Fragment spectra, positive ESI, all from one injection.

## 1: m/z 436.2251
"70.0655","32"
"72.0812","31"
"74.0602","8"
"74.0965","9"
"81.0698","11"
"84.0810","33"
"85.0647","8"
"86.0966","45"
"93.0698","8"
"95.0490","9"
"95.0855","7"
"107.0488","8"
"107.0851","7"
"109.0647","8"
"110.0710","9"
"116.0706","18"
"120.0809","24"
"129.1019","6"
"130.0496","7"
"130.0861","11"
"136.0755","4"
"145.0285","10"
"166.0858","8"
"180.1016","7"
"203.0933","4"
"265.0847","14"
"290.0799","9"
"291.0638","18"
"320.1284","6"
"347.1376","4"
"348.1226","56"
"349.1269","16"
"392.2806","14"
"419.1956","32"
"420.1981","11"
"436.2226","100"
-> Likely formula C25H29N3O4 ([M+H]+, ion C25H30N3O4+). Observed at 2.5 min.
Ranked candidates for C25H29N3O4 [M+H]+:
- 0.22 Cadabicine, O=C1C=Cc2ccc(O)c(c2)Oc2ccc(cc2)C=CC(=O)NCCCNCCCCN1
- 0.06 O=C1C=Cc2ccc(cc2)Oc2cc(ccc2O)C=CC(=O)NCCCNCCCCN1 (in silico)
- 0.72 other
Assigned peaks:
- 70.0655: C4H8N+
- 72.0812: C4H10N+
- 74.0602: C3H8NO+
- 74.0965: C4H12N+
- 81.0698: C6H9+
- 84.0810: C5H10N+
- 85.0647: C5H9O+
- 86.0966: C5H12N+
- 93.0698: C7H9+
- 95.0490: C6H7O+
- 95.0855: C7H11+
- 107.0488: C7H7O+
- 107.0851: C8H11+
- 109.0647: C7H9O+
- 110.0710: C5H8N3+
- 116.0706: C5H10NO2+
- 120.0809: C8H10N+
- 129.1019: C6H13N2O+
- 130.0496: C5H8NO3+
- 130.0861: C6H12NO2+
- 136.0755: C8H10NO+
- 145.0285: C9H5O2+
- 166.0858: C9H12NO2+
- 180.1016: C10H14NO2+
- 290.0799: C18H12NO3+
- 320.1284: C20H18NO3+
- 347.1376: C21H19N2O3+ (C4H11NO lost)
- 348.1226: C21H18NO4+ (C4H12N2 lost)
- 419.1956: C25H27N2O4+ (NH3 lost)
- 436.2226: C25H30N3O4+ (precursor)

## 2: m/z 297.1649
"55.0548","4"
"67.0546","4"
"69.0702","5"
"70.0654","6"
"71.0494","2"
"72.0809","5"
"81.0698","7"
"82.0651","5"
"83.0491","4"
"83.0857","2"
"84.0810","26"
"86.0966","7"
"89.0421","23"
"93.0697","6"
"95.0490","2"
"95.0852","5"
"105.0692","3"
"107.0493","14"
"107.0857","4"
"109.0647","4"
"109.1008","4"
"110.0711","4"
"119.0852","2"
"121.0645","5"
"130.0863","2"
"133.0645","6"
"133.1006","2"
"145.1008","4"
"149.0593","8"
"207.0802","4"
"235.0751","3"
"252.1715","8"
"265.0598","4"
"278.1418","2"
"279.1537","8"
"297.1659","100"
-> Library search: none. Candidate ion formulas, none certain: C15H25N2O2S+ (score 0.39, explains 83%). Losses from the precursor: H2O to 279.1537. Fragments with one fitting formula: 119.0852 C9H11+, 109.1008 C8H13+, 107.0857 C8H11+, 95.0852 C7H11+, 93.0697 C7H9+, 86.0966 C5H12N+, 84.0810 C5H10N+, 83.0857 C6H11+, 82.0651 C5H8N+, 81.0698 C6H9+, 72.0809 C4H10N+, 70.0654 C4H8N+, 69.0702 C5H9+, 67.0546 C5H7+, 55.0548 C4H7+. Often a marker: 86.0966 (leucine or isoleucine immonium), 84.0810 (lysine or pipecolate immonium), 70.0654 (proline immonium); isomers are possible. Observed at 2.5 min.

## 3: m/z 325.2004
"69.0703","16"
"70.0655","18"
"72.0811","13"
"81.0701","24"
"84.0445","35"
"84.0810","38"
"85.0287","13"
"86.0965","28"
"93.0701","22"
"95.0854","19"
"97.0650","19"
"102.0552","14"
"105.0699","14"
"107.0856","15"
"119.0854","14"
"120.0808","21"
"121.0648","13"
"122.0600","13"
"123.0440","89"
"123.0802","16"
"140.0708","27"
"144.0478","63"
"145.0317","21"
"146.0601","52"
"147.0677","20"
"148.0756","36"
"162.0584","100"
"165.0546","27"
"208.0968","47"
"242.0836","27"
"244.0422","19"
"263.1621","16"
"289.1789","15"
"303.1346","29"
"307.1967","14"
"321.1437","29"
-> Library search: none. No formula scored well. Losses from the precursor: 2 H2O to 289.1789. Fragments with one fitting formula: 120.0808 C8H10N+, 119.0854 C9H11+, 107.0856 C8H11+, 105.0699 C8H9+, 102.0552 C4H8NO2+, 95.0854 C7H11+, 93.0701 C7H9+, 86.0965 C5H12N+, 85.0287 C4H5O2+, 84.0810 C5H10N+, 84.0445 C4H6NO+, 81.0701 C6H9+, 72.0811 C4H10N+, 70.0655 C4H8N+, 69.0703 C5H9+. Often a marker: 120.0808 (phenylalanine immonium), 86.0965 (leucine or isoleucine immonium), 84.0810 (lysine or pipecolate immonium); isomers are possible. Observed at 2.5 min.

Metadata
Source: Mus musculus
MS platform: Q Exactive
Preparation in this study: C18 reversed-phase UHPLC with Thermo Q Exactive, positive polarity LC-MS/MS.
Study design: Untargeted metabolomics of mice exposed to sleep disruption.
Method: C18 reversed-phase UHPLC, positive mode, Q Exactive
Strain: C57BL/6N
Treatment: sleep disruption (group not specified)
Project: ONR MouseStudy
Keywords: Sleep disruption
